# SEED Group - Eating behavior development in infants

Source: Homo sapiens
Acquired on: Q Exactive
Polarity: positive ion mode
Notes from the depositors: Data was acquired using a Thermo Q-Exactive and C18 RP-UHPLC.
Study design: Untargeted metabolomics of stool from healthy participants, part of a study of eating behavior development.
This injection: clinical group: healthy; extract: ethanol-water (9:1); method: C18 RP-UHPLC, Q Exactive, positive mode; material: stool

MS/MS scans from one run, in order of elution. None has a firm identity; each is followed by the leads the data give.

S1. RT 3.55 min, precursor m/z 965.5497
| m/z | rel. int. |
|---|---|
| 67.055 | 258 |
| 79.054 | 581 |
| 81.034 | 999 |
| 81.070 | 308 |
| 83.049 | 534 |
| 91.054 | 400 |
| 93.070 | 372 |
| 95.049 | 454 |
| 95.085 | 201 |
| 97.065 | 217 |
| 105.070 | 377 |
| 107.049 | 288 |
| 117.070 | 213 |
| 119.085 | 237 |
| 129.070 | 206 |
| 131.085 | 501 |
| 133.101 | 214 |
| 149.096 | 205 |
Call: Ion C44H85O22+, likely [2M+H]+ of C22H42O11; structure open. Another ion of the same compound would help confirm this. Confidence 0.71.
Peaks: 67.055: C5H7+; 79.054: C6H7+; 81.034: C5H5O+; 81.070: C6H9+; 83.049: C5H7O+; 91.054: C7H7+; 93.070: C7H9+; 95.049: C6H7O+; 95.085: C7H11+; 97.065: C6H9O+; 105.070: C8H9+; 107.049: C7H7O+; 117.070: C9H9+; 119.085: C9H11+; 129.070: C10H9+; 131.085: C10H11+; 149.096: C10H13O+

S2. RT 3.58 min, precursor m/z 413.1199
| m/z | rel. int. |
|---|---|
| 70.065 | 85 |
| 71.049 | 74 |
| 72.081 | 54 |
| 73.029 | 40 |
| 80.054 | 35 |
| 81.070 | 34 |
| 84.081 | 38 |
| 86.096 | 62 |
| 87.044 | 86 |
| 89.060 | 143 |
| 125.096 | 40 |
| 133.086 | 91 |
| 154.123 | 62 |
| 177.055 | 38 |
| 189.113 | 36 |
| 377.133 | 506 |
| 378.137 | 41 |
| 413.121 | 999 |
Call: Low-mass fragments fit 154.123 C9H16NO+, 125.096 C8H13O+, 89.060 C4H9O2+, 87.044 C4H7O2+, 86.096 C5H12N+, 84.081 C5H10N+, 81.070 C6H9+, 73.029 C3H5O2+, 72.081 C4H10N+, 71.049 C4H7O+, 70.065 C4H8N+. Possible markers: 89.060 (polyethylene glycol unit), 70.065 (proline immonium).

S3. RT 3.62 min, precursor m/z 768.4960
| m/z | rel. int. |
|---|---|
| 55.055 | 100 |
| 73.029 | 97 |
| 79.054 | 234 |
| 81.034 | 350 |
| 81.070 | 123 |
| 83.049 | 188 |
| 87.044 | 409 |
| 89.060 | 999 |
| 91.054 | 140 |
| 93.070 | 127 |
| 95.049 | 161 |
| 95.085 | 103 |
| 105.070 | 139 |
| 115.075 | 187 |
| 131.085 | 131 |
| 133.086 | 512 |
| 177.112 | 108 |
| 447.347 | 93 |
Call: Low-mass fragments fit 131.085 C10H11+, 105.070 C8H9+, 95.085 C7H11+, 93.070 C7H9+, 91.054 C7H7+, 89.060 C4H9O2+, 87.044 C4H7O2+, 83.049 C5H7O+, 81.070 C6H9+, 81.034 C5H5O+, 79.054 C6H7+, 73.029 C3H5O2+, 55.055 C4H7+. Possible markers: 89.060 (polyethylene glycol unit).

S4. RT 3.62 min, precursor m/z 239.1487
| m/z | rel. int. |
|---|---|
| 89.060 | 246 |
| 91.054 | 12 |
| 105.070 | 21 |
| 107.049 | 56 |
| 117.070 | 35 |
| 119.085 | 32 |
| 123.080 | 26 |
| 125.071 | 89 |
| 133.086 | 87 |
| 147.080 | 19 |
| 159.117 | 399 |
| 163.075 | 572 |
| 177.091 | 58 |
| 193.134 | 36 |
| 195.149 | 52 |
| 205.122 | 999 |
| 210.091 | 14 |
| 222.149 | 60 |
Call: Composition C10H23O6+; not identified further. This scan alone may not settle the call. Some main peaks are unassigned, so the spectrum may be mixed.

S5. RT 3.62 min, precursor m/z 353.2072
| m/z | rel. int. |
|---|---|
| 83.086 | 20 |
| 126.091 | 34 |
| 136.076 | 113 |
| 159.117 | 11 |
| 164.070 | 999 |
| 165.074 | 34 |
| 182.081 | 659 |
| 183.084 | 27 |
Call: Tentative composition C18H29N2O5+. Confidence 0.71.
Peaks: 136.076: C8H10NO+; 164.070: C9H10NO2+ loss of C9H19NO3; 182.081: C9H12NO3+ loss of C9H17NO2

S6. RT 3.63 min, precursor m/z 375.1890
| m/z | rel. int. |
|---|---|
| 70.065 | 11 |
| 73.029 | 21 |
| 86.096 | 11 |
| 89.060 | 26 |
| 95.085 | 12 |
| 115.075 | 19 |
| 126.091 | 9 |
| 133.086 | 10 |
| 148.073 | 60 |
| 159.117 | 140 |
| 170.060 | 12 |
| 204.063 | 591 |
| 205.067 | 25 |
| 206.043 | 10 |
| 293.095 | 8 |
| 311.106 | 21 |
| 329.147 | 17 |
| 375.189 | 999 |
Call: Tentative composition C18H28N2NaO5+. Confidence 0.52.
Peaks: 148.073: C7H11NNaO+; 159.117: C12H15+; 204.063: C9H11NNaO3+ loss of C9H17NO2; 375.189: C18H28N2NaO5+ precursor

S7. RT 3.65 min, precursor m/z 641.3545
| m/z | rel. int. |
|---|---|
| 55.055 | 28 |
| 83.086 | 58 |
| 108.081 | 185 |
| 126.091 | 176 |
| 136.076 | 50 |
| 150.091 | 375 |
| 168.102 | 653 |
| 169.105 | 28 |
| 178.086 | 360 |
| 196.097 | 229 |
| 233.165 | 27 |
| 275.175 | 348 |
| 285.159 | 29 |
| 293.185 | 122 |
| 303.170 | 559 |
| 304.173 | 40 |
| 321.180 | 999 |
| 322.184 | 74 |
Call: Tentative composition C34H49N4O8+. Another ion of the same compound would help confirm this. Confidence 0.74.
Peaks: 83.086: C6H11+; 108.081: C7H10N+; 126.091: C7H12NO+; 136.076: C8H10NO+; 150.091: C9H12NO+; 168.102: C9H14NO2+; 178.086: C10H12NO2+; 196.097: C10H14NO3+; 275.175: C16H23N2O2+; 293.185: C16H25N2O3+; 303.170: C17H23N2O3+; 321.180: C17H25N2O4+

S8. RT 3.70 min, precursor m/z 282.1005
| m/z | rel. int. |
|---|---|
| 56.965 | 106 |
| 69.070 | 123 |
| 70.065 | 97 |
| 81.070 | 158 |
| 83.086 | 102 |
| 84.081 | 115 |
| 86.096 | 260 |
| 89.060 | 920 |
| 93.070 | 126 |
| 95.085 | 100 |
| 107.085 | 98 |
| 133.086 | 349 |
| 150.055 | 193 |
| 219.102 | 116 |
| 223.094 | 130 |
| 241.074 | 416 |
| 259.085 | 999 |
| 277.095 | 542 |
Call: Likely metal adduct ion. This scan alone may not settle the call. Confidence 0.74.

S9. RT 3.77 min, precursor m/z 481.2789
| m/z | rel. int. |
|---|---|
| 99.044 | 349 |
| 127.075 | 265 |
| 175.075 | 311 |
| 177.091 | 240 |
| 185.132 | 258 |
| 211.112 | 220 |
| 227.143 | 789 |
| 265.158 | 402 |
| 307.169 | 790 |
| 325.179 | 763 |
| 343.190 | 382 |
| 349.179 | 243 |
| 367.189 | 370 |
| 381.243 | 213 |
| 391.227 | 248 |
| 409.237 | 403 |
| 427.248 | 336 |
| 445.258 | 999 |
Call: Tentative composition C26H41O8+. This scan alone may not settle the call. Confidence 0.75.
Peaks: 99.044: C5H7O2+; 127.075: C7H11O2+; 175.075: C11H11O2+; 177.091: C11H13O2+; 185.132: C14H17+; 211.112: C15H15O+; 227.143: C16H19O+; 349.179: C23H25O3+ loss of C3H16O5; 367.189: C23H27O4+ loss of C3H14O4; 381.243: C25H33O3+ loss of CH8O5; 391.227: C26H31O3+ loss of H10O5; 409.237: C26H33O4+ loss of H8O4; 427.248: C26H35O5+ loss of 3 H2O; 445.258: C26H37O6+ loss of 2 H2O

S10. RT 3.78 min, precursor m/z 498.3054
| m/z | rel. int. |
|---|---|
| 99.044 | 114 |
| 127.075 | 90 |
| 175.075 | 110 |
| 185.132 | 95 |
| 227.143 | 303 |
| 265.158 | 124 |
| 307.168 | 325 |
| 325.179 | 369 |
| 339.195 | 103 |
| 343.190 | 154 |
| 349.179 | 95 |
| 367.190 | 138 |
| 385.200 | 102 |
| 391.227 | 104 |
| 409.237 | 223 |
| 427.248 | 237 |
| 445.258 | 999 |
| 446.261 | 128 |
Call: Ion C26H44NO8+, likely [M+NH4]+ of C26H40O8; structure open. Confidence 0.81.
Peaks: 99.044: C5H7O2+; 127.075: C7H11O2+; 175.075: C11H11O2+; 185.132: C14H17+; 227.143: C16H19O+; 265.158: C19H21O+; 367.190: C23H27O4+ loss of C3H17NO4; 385.200: C23H29O5+ loss of C3H15NO3; 409.237: C26H33O4+ loss of H11NO4; 427.248: C26H35O5+ loss of H9NO3; 445.258: C26H37O6+ loss of 2 H2O + NH3

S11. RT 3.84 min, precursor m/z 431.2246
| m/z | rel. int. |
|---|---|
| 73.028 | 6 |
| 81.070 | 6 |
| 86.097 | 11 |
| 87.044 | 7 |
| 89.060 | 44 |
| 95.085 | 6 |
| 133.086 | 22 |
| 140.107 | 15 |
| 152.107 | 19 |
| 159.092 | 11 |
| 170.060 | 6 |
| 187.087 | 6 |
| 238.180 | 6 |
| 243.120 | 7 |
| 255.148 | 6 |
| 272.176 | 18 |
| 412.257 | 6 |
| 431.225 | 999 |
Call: Low-mass fragments fit 159.092 C10H11N2+, 152.107 C9H14NO+, 95.085 C7H11+, 89.060 C4H9O2+, 87.044 C4H7O2+, 86.097 C5H12N+, 81.070 C6H9+, 73.028 C3H5O2+. Possible markers: 159.092 (tryptophan immonium), 89.060 (polyethylene glycol unit), 86.097 (leucine or isoleucine immonium).

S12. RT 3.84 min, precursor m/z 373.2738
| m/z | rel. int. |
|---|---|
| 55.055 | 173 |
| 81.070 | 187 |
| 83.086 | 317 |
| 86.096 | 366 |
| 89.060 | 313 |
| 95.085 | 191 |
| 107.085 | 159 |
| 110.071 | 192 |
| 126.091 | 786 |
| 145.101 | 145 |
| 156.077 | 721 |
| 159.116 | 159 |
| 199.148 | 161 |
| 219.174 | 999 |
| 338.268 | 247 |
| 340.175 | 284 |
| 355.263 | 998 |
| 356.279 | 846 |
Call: Mass differences fit H2O to 355.263. Low-mass fragments fit 159.116 C12H15+, 145.101 C11H13+, 107.085 C8H11+, 95.085 C7H11+, 89.060 C4H9O2+, 86.096 C5H12N+, 83.086 C6H11+, 81.070 C6H9+, 55.055 C4H7+. Possible markers: 89.060 (polyethylene glycol unit), 86.096 (leucine or isoleucine immonium).

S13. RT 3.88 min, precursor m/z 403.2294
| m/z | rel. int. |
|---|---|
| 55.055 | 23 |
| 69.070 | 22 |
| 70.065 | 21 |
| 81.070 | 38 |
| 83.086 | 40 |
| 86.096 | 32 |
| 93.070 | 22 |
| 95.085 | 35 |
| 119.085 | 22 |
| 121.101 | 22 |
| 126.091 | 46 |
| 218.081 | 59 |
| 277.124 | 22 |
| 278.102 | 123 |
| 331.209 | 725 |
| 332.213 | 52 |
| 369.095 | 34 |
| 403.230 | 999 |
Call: Ion C18H36NaO8+, likely [M+Na]+ of C18H36O8; structure open. Likely class: Carboxylic acids and derivatives. This scan alone may not settle the call. Confidence 0.89.
Peaks: 81.070: C6H9+; 83.086: C6H11+; 95.085: C7H11+; 331.209: C15H32NaO6+ loss of C3H4O2; 403.230: C18H36NaO8+ precursor
Chance of each structure for C18H36O8 [M+Na]+: CCC(C)COCCOCCOCCOCCOCCOCCC(=O)O 32%; CCCCCOCCOCCOCCOCCOCCOCCC(=O)O 17%; CC(O)COC(C)COC(C)COC(C)COC(C)COCCC(=O)O 4%; none of these 47%

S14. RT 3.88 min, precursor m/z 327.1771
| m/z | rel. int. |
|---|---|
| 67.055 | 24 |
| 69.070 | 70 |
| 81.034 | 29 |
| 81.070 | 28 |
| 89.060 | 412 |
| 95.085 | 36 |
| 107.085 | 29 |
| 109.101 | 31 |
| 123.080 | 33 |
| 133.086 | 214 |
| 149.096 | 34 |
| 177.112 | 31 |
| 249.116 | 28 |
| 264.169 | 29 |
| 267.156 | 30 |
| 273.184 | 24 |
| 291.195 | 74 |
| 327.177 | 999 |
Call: Ion C15H28NaO6+, likely [M+Na]+ of C15H28O6; structure open. Confidence 0.77.
Peaks: 67.055: C5H7+; 69.070: C5H9+; 81.034: C5H5O+; 81.070: C6H9+; 89.060: C4H9O2+; 95.085: C7H11+; 107.085: C8H11+; 109.101: C8H13+; 123.080: C8H11O+; 149.096: C10H13O+ loss of C5H15NaO5; 177.112: C8H17O4+ loss of C7H11NaO2; 267.156: C13H24NaO4+ loss of C2H4O2; 327.177: C15H28NaO6+ precursor

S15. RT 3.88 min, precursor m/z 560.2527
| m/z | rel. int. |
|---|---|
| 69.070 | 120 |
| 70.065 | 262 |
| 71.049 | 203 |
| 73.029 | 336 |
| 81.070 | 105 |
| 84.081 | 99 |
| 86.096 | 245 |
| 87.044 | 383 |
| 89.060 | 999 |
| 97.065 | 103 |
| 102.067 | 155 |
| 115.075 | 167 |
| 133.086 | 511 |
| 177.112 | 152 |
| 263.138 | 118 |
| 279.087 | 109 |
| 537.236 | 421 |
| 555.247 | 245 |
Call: Low-mass fragments fit 89.060 C4H9O2+, 87.044 C4H7O2+, 86.096 C5H12N+, 84.081 C5H10N+, 81.070 C6H9+, 73.029 C3H5O2+, 71.049 C4H7O+, 70.065 C4H8N+, 69.070 C5H9+. Possible markers: 89.060 (polyethylene glycol unit), 86.096 (leucine or isoleucine immonium), 70.065 (proline immonium).

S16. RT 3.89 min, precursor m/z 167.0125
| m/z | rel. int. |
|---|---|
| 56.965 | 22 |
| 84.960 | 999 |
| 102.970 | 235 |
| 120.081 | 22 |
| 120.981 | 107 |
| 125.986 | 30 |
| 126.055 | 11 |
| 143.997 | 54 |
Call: Likely calcium adduct ion: CaC5H7N2O2+. Confidence 0.89.

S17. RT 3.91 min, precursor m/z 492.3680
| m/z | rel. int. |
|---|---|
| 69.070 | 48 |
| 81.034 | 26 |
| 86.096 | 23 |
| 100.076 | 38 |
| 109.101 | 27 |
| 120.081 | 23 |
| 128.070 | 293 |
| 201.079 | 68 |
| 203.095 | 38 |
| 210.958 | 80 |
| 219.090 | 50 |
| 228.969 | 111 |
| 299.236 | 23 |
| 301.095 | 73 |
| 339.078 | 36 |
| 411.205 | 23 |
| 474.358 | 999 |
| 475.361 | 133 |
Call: Tentative composition C29H50NO5+. Confidence 0.82.
Peaks: 69.070: C5H9+; 128.070: C6H10NO2+; 474.358: C29H48NO4+ loss of H2O

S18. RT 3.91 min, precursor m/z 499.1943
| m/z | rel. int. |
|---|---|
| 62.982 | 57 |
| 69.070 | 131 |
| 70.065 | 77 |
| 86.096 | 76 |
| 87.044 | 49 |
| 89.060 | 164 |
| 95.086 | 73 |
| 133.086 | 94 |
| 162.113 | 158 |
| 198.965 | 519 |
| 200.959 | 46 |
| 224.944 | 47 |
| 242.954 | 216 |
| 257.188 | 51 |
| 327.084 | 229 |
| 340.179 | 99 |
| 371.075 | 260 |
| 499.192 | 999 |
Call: Low-mass fragments fit 162.113 C7H16NO3+, 95.086 C7H11+, 89.060 C4H9O2+, 87.044 C4H7O2+, 86.096 C5H12N+, 70.065 C4H8N+, 69.070 C5H9+. Possible markers: 89.060 (polyethylene glycol unit).

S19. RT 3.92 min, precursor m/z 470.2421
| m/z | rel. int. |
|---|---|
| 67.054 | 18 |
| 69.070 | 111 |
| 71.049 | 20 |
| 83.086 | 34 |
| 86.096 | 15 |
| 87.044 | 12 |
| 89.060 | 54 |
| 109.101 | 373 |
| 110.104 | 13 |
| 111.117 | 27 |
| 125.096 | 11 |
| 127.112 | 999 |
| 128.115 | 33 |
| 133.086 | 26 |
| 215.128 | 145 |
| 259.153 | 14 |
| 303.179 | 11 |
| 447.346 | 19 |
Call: Low-mass fragments fit 109.101 C8H13+, 89.060 C4H9O2+, 69.070 C5H9+. Tentative formulas, best first: C20H42NO7P2+ 0.34.

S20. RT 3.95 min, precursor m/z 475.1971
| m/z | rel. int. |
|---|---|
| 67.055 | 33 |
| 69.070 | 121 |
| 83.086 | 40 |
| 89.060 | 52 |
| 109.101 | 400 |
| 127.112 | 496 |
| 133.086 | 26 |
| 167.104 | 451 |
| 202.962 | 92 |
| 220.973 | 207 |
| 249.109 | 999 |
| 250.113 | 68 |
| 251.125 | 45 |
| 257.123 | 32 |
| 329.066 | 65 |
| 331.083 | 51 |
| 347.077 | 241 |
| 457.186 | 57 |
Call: Tentative composition C20H36NaO9S+. Confidence 0.76.
Peaks: 69.070: C5H9+; 83.086: C6H11+; 89.060: C4H9O2+; 109.101: C8H13+; 127.112: C8H15O+; 167.104: C8H16NaO2+; 202.962: C4H4NaO6S+; 220.973: C4H6NaO7S+; 249.109: C12H18NaO4+; 251.125: C12H20NaO4+; 329.066: C12H18NaO7S+ loss of C8H18O2; 331.083: C12H20NaO7S+ loss of C8H16O2; 347.077: C12H20NaO8S+ loss of C8H16O; 457.186: C20H34NaO8S+ loss of H2O

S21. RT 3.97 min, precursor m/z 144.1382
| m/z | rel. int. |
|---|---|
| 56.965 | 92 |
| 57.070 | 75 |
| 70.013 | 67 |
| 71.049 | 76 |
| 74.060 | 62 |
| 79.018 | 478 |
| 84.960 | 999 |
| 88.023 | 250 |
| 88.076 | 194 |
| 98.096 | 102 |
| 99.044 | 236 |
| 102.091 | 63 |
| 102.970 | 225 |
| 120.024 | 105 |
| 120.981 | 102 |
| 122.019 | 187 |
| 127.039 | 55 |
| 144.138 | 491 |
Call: Ion C8H18NO+, likely [M+H]+ of C8H17NO; structure open. Some main peaks are unassigned, so the spectrum may be mixed.

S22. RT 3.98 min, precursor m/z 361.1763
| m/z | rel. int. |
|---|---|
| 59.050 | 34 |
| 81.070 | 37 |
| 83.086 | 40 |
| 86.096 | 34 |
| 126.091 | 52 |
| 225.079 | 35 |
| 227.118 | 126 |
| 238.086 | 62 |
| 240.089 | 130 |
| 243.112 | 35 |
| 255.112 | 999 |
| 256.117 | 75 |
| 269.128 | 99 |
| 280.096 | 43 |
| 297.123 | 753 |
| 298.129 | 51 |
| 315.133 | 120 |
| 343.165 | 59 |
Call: Mass differences fit C2H6O to 315.133. Tentative formulas, best first: C19H25N2O5+ 0.54. Top candidate: [M+H]+ of C19H24N2O5. Under C19H25N2O5+: peaks explained: 343.165 C19H23N2O4+, 315.133 C17H19N2O4+, 297.123 C17H17N2O3+, 280.096 C17H14NO3+, 269.128 C16H17N2O2+, 255.112 C15H15N2O2+, 227.118 C14H15N2O+, 126.091 C7H12NO+.

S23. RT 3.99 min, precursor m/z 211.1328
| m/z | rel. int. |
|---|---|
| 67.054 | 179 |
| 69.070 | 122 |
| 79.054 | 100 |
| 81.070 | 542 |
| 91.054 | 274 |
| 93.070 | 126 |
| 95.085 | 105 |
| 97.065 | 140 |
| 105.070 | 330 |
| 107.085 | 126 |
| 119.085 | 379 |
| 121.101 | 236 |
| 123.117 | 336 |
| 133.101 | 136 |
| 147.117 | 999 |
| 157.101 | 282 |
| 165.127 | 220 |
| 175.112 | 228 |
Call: Tentatively the lipid FA 12:2;O2 (C12H20O4, [M+H-H2O]+). Confidence 0.51.
Peaks: 67.054: C5H7+ loss of C7H12O3; 69.070: C5H9+ loss of C7H10O3; 79.054: C6H7+ loss of C6H12O3; 81.070: C6H9+ loss of C6H10O3; 91.054: C7H7+ loss of C5H12O3; 93.070: C7H9+ loss of C5H10O3; 95.085: C7H11+ loss of C5H8O3; 97.065: C6H9O+ loss of C6H10O2; 105.070: C8H9+ loss of C4H10O3; 107.085: C8H11+ loss of C4H8O3; 119.085: C9H11+ loss of C3H8O3; 121.101: C9H13+ loss of C3H6O3; 123.117: C9H15+ loss of C3H4O3; 147.117: C11H15+ loss of CH2O2 + H2O; 157.101: C12H13+ loss of 3 H2O; 165.127: C11H17O+ loss of CH2O2; 175.112: C12H15O+ loss of 2 H2O

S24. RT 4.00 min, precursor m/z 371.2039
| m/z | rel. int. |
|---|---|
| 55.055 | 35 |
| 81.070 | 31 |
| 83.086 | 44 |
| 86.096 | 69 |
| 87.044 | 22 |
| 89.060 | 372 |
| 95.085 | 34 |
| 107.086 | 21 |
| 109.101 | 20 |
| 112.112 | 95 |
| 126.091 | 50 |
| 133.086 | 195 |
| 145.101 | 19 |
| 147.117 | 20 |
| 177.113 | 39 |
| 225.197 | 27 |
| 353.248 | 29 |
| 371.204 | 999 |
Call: Low-mass fragments fit 147.117 C11H15+, 145.101 C11H13+, 126.091 C7H12NO+, 112.112 C7H14N+, 109.101 C8H13+, 107.086 C8H11+, 95.085 C7H11+, 89.060 C4H9O2+, 87.044 C4H7O2+, 86.096 C5H12N+, 83.086 C6H11+, 81.070 C6H9+, 55.055 C4H7+. Possible markers: 89.060 (polyethylene glycol unit), 86.096 (leucine or isoleucine immonium).

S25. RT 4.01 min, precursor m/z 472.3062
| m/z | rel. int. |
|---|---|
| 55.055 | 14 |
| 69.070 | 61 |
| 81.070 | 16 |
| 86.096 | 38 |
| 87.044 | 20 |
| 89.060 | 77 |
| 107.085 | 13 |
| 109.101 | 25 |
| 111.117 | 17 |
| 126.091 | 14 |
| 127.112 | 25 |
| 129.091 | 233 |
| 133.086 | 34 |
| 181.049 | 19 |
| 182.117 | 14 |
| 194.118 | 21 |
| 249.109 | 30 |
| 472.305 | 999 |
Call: Tentative composition C28H42NO5+. This scan alone may not settle the call. Confidence 0.74.
Peaks: 55.055: C4H7+; 69.070: C5H9+; 81.070: C6H9+; 86.096: C5H12N+; 87.044: C4H7O2+; 107.085: C8H11+; 109.101: C8H13+; 111.117: C8H15+; 126.091: C7H12NO+; 127.112: C8H15O+; 129.091: C7H13O2+; 181.049: C9H9O4+; 182.117: C10H16NO2+; 194.118: C11H16NO2+; 472.305: C28H42NO5+ precursor
